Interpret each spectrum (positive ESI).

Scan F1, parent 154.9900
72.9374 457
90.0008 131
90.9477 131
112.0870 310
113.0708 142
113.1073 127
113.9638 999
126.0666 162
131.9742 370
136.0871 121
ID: Probably not a sample metabolite as such: iron adduct ion, FeC4H7N2O+. Observed at 4.7 min.

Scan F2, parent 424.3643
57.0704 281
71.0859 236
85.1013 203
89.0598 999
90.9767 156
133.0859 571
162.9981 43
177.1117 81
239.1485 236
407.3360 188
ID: Tentatively Laureth-5, CCCCCCCCCCCCOCCOCCOCCOCCOCCO or a related isomer (C22H46O6, [M+NH4]+). Likely class: Organooxygen compounds. Observed at 4.7 min.
Ranked candidates for C22H46O6 [M+NH4]+: Laureth-5, CCCCCCCCCCCCOCCOCCOCCOCCOCCO 0.68; CCCCCC(C)CCCCCOCCOCCOCCOCCOCCO 0.07; CCCCCCCCC(C)CCOCCOCCOCCOCCOCCO 0.06; CCCCCCC(C)CCCCOCCOCCOCCOCCOCCO 0.03; something else 0.16
Annotated peaks: 57.0704 C4H9+; 71.0859 C5H11+; 85.1013 C6H13+; 239.1485 C10H23O6+; 407.3360 C22H47O6+ (loss of NH3)

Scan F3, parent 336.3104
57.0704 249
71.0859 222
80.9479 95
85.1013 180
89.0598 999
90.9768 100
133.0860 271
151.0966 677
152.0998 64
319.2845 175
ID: [M+NH4]+ of C18H38O4; probably Triethylene Glycol Monododecyl Ether, CCCCCCCCCCCCOCCOCCOCCO or a near isomer. Likely class: Organooxygen compounds. Observed at 4.7 min.
Ranked candidates for C18H38O4 [M+NH4]+: Triethylene Glycol Monododecyl Ether, CCCCCCCCCCCCOCCOCCOCCO 0.78; 2-[2-[2-(10-methylundecoxy)ethoxy]ethoxy]ethanol, CC(C)CCCCCCCCCOCCOCCOCCO 0.03; something else 0.19
Annotated peaks: 57.0704 C4H9+; 71.0859 C5H11+; 85.1013 C6H13+; 151.0966 C6H15O4+; 319.2845 C18H39O4+ (loss of NH3)

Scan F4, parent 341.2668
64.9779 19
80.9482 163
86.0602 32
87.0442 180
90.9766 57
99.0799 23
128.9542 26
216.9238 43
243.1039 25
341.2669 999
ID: Tentative composition C20H37O4+. A better scan would help confirm this. Observed at 4.7 min.

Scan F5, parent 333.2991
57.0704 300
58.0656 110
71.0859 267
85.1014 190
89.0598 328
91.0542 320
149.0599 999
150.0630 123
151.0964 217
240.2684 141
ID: Ion C19H41O4+, likely [M+H]+ of C19H40O4; structure open. Likely class: Organooxygen compounds. Observed at 4.7 min.
Ranked candidates for C19H40O4 [M+H]+: 2-[2-(2-tridecoxyethoxy)ethoxy]ethanol, CCCCCCCCCCCCCOCCOCCOCCO 0.37; 2-[2-[2-(11-methyldodecoxy)ethoxy]ethoxy]ethanol, CC(C)CCCCCCCCCCOCCOCCOCCO 0.03; something else 0.60
Annotated peaks: 57.0704 C4H9+; 71.0859 C5H11+; 85.1014 C6H13+; 91.0542 C7H7+; 151.0964 C6H15O4+

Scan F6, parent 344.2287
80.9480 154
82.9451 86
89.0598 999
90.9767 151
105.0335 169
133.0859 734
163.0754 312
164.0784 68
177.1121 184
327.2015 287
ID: [M+NH4]+ of C14H30O8, probably heptaethylene glycol, OCCOCCOCCOCCOCCOCCOCCO. Likely class: Organooxygen compounds. Observed at 4.7 min.
Ranked candidates for C14H30O8 [M+NH4]+: heptaethylene glycol, OCCOCCOCCOCCOCCOCCOCCO 0.86; something else 0.14
Annotated peaks: 89.0598 C4H9O2+; 105.0335 C7H5O+; 133.0859 C6H13O3+; 163.0754 C10H11O2+; 177.1121 C8H17O4+; 327.2015 C14H31O8+ (loss of NH3)

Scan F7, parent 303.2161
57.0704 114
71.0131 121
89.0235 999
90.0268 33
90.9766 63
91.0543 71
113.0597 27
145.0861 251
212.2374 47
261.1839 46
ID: [M+H]+ of C16H30O5; best candidate, uncertain: dibutyl 2-butoxybutanedioate, CCCCOC(=O)CC(OCCCC)C(=O)OCCCC. Observed at 4.7 min.
Ranked candidates for C16H30O5 [M+H]+: dibutyl 2-butoxybutanedioate, CCCCOC(=O)CC(OCCCC)C(=O)OCCCC 0.59; bis(2-methylpropyl) 2-(2-methylpropoxy)butanedioate, CC(C)COC(=O)CC(OCC(C)C)C(=O)OCC(C)C 0.09; something else 0.32
Annotated peaks: 57.0704 C4H9+; 71.0131 C3H3O2+; 89.0235 C3H5O3+; 91.0543 C7H7+; 145.0861 C7H13O3+

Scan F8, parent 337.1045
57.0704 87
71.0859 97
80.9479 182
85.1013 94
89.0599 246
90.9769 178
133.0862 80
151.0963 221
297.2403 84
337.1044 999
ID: Tentative composition C18H18NaO5+. A better scan would help confirm this. Observed at 4.7 min.

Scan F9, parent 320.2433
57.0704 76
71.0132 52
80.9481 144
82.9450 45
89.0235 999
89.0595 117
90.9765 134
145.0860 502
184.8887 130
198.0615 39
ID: [M+NH4]+ of C16H30O5; best candidate, uncertain: dibutyl 2-butoxybutanedioate, CCCCOC(=O)CC(OCCCC)C(=O)OCCCC. Observed at 4.7 min.
Ranked candidates for C16H30O5 [M+NH4]+: dibutyl 2-butoxybutanedioate, CCCCOC(=O)CC(OCCCC)C(=O)OCCCC 0.52; bis(2-methylpropyl) 2-(2-methylpropoxy)butanedioate, CC(C)COC(=O)CC(OCC(C)C)C(=O)OCC(C)C 0.15; bis(2-methylpropyl) 2-butoxybutanedioate, CCCCOC(CC(=O)OCC(C)C)C(=O)OCC(C)C 0.04; something else 0.29
Annotated peaks: 57.0704 C4H9+; 71.0132 C3H3O2+; 89.0235 C3H5O3+; 89.0595 C4H9O2+; 145.0860 C7H13O3+

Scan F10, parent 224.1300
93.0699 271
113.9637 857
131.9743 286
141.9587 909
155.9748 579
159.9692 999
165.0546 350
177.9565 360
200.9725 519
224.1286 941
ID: Tentative composition C12H18NO3+. A better scan would help confirm this. Some main peaks are unassigned, so the spectrum may be mixed. Observed at 4.7 min.

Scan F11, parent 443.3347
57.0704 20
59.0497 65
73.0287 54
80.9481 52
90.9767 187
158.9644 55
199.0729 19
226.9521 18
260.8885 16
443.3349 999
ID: Composition C23H48NaO6+; not identified further. This ion alone may not settle the call. Observed at 4.8 min.

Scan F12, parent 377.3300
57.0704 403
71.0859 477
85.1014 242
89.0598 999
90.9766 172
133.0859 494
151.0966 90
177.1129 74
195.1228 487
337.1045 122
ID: Ion C21H45O5+, likely [M+H]+ of C21H44O5; structure open. Observed at 4.8 min.
Ranked candidates for C21H44O5 [M+H]+: 2-[2-[2-(2-tridecoxyethoxy)ethoxy]ethoxy]ethanol, CCCCCCCCCCCCCOCCOCCOCCOCCO 0.44; something else 0.56
Annotated peaks: 57.0704 C4H9+; 71.0859 C5H11+; 85.1014 C6H13+; 151.0966 C6H15O4+; 195.1228 C8H19O5+

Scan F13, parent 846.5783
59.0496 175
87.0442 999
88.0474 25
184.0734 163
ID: By mass alone: 87.0442 C4H7O2+, 59.0496 C3H7O+. Formula: undetermined. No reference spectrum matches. Observed at 4.8 min.

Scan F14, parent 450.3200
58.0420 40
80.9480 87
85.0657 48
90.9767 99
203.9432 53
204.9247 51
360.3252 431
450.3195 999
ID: Ion C24H45NNaO5+, likely [M+Na]+ of C24H45NO5; structure open. A better scan would help confirm this. Observed at 4.8 min.
Annotated peaks: 85.0657 C5H9O+; 450.3195 precursor

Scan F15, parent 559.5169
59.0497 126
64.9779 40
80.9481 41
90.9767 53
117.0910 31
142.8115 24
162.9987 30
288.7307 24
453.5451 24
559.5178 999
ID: Likely inorganic or metal-containing ion. A better scan would help confirm this. Observed at 4.8 min.

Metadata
Mass spectrometer: Q Exactive
Sample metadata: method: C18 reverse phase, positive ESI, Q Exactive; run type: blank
